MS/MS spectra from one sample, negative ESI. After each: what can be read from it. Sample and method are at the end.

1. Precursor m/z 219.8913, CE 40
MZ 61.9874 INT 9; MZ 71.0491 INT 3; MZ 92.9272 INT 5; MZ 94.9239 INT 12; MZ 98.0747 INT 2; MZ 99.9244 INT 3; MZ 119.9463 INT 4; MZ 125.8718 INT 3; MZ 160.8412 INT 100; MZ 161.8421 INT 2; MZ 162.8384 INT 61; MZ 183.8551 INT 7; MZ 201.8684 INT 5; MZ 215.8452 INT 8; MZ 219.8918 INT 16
Likely inorganic or metal-containing ion. Estimated probability 0.80. RT 432 s.

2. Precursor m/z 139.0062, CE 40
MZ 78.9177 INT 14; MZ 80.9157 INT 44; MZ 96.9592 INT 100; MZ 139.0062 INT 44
Losses from the precursor: C3H6 to 96.9592. C3H7O4S-; most likely C3H8O4S as [M-H]-. No structure assigned. Estimated probability 0.74. RT 432 s.
Candidates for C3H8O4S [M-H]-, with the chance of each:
propyl hydrogen sulfate, CCCOS(=O)(=O)O 10%
propan-2-yl hydrogen sulfate, CC(C)OS(=O)(=O)O 8%
none of these 82%

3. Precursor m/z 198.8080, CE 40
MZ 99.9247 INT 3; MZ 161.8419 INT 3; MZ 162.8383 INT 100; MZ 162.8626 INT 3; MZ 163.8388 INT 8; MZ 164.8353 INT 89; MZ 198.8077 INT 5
Likely inorganic or metal-containing ion. Estimated probability 0.80. RT 432 s.

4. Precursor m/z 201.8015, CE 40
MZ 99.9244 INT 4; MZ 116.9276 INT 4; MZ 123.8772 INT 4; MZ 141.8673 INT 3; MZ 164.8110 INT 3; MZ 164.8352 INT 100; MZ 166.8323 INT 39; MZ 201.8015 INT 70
Likely inorganic or metal-containing ion. Estimated probability 0.80. RT 432 s.

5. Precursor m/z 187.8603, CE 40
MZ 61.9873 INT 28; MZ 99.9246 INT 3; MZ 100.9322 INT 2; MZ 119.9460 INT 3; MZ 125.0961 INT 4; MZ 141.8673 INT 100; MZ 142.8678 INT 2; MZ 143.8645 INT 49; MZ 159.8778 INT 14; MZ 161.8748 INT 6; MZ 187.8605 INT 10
Likely inorganic or metal-containing ion. Estimated probability 0.80. RT 432 s.

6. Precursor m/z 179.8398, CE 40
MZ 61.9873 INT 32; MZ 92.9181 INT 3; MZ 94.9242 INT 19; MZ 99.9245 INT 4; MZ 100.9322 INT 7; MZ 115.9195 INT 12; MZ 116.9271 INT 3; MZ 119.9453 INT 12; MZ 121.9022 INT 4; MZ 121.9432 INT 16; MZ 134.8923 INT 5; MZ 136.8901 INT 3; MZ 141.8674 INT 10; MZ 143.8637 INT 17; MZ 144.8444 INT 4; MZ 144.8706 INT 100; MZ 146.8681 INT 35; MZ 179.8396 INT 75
Likely inorganic or metal-containing ion. Estimated probability 0.80. The spectrum may be mixed. RT 432 s.

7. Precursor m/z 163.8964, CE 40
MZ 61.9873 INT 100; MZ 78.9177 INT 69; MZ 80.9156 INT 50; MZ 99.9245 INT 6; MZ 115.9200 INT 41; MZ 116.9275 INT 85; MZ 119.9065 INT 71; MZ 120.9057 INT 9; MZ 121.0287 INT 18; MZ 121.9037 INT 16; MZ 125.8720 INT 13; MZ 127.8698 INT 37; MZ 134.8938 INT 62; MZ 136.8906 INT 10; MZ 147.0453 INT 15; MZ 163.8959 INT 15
Likely inorganic or metal-containing ion. Estimated probability 0.80. RT 432 s.

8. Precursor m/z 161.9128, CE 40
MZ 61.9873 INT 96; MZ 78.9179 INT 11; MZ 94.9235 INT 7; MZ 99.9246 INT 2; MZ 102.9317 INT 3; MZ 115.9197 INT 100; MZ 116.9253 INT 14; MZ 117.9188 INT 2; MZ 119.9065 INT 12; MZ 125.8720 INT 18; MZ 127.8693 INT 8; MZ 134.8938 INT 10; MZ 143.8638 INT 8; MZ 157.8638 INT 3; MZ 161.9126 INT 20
Likely inorganic or metal-containing ion. Estimated probability 0.80. RT 432 s.

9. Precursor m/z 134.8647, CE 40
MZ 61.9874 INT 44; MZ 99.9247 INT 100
Likely inorganic or metal-containing ion. This scan alone may not settle the call. Estimated probability 0.74. The spectrum may be mixed. RT 432 s.

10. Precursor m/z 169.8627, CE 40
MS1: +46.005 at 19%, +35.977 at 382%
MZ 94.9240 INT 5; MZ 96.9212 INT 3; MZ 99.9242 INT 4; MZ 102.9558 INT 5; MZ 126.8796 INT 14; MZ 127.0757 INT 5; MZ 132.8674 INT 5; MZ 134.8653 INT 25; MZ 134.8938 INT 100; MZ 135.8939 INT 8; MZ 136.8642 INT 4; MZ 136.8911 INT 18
Likely inorganic or metal-containing ion. Estimated probability 0.80. RT 432 s.

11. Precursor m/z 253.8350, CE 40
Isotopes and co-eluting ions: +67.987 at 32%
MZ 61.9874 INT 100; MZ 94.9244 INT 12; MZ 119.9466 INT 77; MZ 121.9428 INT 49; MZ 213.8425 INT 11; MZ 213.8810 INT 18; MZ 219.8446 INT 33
Likely inorganic or metal-containing ion. Estimated probability 0.80. RT 432 s.

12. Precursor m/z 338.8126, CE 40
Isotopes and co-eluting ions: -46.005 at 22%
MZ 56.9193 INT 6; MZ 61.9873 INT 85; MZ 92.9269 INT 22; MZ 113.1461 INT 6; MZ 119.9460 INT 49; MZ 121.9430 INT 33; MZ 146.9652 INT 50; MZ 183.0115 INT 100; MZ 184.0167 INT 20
Likely inorganic or metal-containing ion. Estimated probability 0.80. RT 432 s.

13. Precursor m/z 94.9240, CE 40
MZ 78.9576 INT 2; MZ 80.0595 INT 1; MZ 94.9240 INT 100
Likely inorganic or metal-containing ion. This scan alone may not settle the call. Estimated probability 0.78. RT 433 s.

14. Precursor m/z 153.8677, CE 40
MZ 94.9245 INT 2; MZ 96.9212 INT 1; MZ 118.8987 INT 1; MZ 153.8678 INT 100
Likely inorganic or metal-containing ion. This scan alone may not settle the call. Estimated probability 0.78. RT 433 s.

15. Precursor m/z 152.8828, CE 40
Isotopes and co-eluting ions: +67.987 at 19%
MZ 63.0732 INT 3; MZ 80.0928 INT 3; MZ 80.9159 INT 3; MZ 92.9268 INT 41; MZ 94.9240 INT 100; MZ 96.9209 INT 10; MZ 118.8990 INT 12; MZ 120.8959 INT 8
Likely inorganic or metal-containing ion. Estimated probability 0.80. RT 433 s.

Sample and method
Organism: Homo sapiens
Instrument: Thermo Q Exactive HF-X Orbitrap
Study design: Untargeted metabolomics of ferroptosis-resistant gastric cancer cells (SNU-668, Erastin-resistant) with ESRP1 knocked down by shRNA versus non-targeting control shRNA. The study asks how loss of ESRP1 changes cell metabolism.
Genotype: ESRP1 knockdown (shRNA)
Method: negative ion mode
Strain: SNU-668 Erastin-resistant
Material: gastric cancer cells
Sample metadata: treatment: Knockout
Data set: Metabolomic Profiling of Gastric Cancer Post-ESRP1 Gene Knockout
